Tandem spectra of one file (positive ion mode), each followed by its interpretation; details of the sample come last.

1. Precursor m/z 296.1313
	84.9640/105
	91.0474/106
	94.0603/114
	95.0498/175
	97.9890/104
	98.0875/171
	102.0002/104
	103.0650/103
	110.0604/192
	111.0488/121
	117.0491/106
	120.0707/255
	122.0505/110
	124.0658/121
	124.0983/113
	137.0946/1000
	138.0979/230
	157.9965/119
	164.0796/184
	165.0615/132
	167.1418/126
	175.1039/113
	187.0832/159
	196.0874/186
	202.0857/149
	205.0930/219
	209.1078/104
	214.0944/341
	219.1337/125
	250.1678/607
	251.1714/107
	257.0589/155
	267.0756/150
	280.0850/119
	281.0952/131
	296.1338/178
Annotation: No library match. Formula: undetermined. Small ions: 110.0604 C6H8NO+, 95.0498 C6H7O+. RT = 3.1 min

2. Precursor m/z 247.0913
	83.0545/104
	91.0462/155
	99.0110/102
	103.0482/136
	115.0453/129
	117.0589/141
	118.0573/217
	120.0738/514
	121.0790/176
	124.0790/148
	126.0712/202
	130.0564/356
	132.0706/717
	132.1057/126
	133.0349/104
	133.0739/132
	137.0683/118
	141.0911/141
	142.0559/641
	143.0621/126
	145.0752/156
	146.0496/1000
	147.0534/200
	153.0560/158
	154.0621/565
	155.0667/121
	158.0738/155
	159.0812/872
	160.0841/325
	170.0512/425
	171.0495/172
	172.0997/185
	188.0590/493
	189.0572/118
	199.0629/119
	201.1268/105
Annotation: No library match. Formula: undetermined. RT = 3.3 min

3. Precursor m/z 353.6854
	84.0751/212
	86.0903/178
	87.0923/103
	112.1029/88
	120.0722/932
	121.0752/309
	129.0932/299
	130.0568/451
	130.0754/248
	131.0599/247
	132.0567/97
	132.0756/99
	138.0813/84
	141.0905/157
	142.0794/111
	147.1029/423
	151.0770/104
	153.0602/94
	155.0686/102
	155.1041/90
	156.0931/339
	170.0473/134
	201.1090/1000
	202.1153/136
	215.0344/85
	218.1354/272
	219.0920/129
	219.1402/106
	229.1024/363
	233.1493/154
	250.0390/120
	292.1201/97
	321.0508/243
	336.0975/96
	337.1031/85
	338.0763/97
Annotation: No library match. Formula: undetermined. Small ions: 131.0599 C8H7N2+, 87.0923 C4H11N2+. RT = 3.3 min

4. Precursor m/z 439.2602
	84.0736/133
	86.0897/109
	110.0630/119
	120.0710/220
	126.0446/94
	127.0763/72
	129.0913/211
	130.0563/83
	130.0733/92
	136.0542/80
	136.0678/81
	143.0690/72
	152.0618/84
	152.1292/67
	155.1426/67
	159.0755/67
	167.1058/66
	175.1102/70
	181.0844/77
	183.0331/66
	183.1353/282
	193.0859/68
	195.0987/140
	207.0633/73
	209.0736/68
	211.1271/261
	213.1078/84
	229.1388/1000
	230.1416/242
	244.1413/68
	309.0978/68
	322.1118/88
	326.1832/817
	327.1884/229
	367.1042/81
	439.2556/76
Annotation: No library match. Formula: undetermined. Small ions: 159.0755 C6H11N2O3+, 129.0913 C7H13O2+. RT = 3.3 min

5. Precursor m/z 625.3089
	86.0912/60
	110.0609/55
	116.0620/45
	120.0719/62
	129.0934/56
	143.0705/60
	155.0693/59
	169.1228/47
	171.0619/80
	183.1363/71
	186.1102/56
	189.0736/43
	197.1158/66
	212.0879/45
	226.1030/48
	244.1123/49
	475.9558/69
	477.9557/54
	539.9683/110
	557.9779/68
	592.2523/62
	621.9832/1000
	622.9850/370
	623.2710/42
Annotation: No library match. Formula: undetermined. Small ions: 143.0705 C7H11O3+, 110.0609 C6H8NO+. RT = 3.4 min

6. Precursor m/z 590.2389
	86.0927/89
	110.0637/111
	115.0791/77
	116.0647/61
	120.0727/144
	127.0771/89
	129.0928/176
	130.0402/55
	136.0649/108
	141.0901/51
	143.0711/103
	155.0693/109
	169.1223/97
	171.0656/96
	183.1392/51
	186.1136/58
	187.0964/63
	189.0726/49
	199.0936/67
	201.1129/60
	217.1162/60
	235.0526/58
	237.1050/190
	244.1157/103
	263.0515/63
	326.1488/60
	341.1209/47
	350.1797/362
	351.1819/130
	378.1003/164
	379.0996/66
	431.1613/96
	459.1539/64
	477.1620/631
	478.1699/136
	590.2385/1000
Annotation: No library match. Formula: undetermined. Small ions: 143.0711 C7H11O3+. RT = 3.5 min

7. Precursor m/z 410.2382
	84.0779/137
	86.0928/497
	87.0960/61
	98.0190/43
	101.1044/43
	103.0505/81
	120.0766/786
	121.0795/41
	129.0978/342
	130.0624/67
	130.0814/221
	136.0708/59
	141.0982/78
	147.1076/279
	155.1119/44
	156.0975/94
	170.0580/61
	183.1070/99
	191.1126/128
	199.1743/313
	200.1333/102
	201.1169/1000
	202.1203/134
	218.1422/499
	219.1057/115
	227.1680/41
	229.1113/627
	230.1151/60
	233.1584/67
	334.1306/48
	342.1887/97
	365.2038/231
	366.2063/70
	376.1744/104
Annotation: Tentative composition C19H32N5O5+. RT = 3.7 min

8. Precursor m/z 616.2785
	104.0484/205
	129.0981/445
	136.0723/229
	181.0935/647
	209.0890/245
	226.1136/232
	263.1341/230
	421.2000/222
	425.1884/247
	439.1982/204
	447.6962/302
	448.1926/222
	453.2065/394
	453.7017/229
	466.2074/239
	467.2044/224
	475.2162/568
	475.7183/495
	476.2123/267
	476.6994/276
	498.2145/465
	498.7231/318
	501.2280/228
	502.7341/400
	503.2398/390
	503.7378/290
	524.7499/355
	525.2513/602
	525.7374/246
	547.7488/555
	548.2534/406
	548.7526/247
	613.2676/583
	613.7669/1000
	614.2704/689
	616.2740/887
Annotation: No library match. Formula: undetermined. RT = 3.8 min

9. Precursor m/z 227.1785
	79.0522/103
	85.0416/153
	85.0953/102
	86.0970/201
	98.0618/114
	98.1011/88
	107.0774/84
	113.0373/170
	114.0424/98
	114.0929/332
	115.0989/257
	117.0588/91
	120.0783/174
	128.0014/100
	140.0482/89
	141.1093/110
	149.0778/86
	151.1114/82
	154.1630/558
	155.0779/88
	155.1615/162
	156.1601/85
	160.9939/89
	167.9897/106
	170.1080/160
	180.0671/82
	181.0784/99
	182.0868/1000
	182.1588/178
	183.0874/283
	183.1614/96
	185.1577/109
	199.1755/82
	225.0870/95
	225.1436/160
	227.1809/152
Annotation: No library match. Formula: undetermined. RT = 3.8 min

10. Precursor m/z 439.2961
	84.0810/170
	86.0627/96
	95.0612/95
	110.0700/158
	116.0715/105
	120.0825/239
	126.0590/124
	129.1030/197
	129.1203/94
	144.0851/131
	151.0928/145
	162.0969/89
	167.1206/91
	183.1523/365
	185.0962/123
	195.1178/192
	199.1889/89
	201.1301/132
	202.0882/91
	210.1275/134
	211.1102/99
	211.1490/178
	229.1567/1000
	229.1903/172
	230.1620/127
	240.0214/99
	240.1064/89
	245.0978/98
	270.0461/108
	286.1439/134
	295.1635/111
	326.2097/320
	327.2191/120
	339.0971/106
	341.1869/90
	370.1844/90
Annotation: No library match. Formula: undetermined. Small ions: 129.1030 C6H13N2O+, 95.0612 C5H7N2+, 84.0810 C5H10N+. Commonly read as 84.0810 (lysine or pipecolate immonium), though other structures fit. RT = 3.9 min

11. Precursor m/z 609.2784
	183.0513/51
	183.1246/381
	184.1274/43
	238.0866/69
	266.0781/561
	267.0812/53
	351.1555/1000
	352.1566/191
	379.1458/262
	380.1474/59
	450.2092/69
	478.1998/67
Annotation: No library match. Formula candidates: C31H42N2NaO9+ (score 0.10, explains 91%). RT = 3.9 min

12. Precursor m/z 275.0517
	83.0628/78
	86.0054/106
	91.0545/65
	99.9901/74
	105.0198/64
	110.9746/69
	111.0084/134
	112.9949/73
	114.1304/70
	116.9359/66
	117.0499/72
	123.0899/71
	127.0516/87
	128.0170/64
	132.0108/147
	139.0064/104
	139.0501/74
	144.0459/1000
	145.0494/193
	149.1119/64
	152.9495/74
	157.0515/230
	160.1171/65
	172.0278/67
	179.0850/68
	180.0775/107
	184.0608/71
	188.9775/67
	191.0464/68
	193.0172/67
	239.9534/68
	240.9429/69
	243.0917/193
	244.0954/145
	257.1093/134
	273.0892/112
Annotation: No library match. Formula: undetermined. Small ions: 139.0501 C6H7N2O2+, 111.0084 C5H3O3+, 91.0545 C7H7+. RT = 4.3 min

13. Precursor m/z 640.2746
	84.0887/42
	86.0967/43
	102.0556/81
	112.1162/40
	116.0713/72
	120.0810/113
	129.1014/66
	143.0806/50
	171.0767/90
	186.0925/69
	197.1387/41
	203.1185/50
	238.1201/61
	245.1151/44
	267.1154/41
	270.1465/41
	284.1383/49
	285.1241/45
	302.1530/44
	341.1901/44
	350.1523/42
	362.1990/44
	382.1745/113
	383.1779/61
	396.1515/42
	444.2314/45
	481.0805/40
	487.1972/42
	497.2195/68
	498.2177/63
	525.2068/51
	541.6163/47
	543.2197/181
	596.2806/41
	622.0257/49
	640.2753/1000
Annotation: C33H39N5NaO7+; most likely C33H39N5O7 as [M+Na]+. No structure assigned. This ion alone may not settle the call. (p = 0.79). RT = 4.4 min.
Peak assignments: 640.2753 C33H39N5NaO7+ precursor | 596.2806 C32H39N5NaO5+ | 341.1901 C25H25O+ | 270.1465 C15H21NNaO2+ | 245.1151 C13H18NaO3+ | 238.1201 C14H17NNaO+ | 203.1185 C12H15N2O+ | 197.1387 C9H17N4O+ | 171.0767 C7H11N2O3+ | 143.0806 C6H11N2O2+ | 129.1014 C6H13N2O+ | 120.0810 C8H10N+ | 116.0713 C5H10NO2+ | 102.0556 C4H8NO2+ | 86.0967 C5H12N+

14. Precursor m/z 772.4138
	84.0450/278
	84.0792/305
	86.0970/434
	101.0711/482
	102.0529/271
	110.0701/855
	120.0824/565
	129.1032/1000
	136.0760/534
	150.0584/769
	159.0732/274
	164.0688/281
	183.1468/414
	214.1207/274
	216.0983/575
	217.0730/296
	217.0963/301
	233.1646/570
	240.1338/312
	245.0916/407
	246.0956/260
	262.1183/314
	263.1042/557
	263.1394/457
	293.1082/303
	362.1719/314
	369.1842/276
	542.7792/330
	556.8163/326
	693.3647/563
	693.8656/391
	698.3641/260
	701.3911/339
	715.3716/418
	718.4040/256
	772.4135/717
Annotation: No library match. Formula: undetermined. Small ions: 136.0760 C8H10NO+, 101.0711 C4H9N2O+, 86.0970 C5H12N+, 84.0450 C4H6NO+. Commonly read as 136.0760 (tyrosine immonium), 86.0970 (leucine or isoleucine immonium), 84.0450 (glutamate or glutamine fragment), though other structures fit. RT = 4.5 min

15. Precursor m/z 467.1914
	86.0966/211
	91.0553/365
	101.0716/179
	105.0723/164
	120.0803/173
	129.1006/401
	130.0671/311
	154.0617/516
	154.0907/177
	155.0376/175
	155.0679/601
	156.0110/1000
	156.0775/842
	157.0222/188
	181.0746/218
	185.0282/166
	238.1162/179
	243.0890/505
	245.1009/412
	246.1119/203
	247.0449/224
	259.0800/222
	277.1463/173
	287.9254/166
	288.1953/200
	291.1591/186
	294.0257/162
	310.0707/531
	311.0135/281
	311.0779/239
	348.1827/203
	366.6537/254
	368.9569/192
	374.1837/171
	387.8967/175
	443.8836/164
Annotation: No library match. Formula: undetermined. Losses from the precursor: C6H8O6 to 291.1591. Small ions: 120.0803 C8H10N+, 101.0716 C4H9N2O+, 86.0966 C5H12N+. Commonly read as 120.0803 (phenylalanine immonium), 86.0966 (leucine or isoleucine immonium), though other structures fit. RT = 4.6 min

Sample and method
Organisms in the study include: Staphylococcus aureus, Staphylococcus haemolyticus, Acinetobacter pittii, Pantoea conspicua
MS platform: maXis
Study design: Bacterial isolates from the International Space Station were extracted with 50% methanol and profiled by C18 LC-MS/MS in positive mode. The study pairs metabolomic data with metagenomes of each isolate. Runs include isolate samples, solvent and resuspension buffer blanks.
Sample metadata: extract: 50% methanol; material: bacterial isolate extract; method: C18 reversed phase, positive mode, maXis Impact
Study: Metabolome vs Metagenome Project
MassIVE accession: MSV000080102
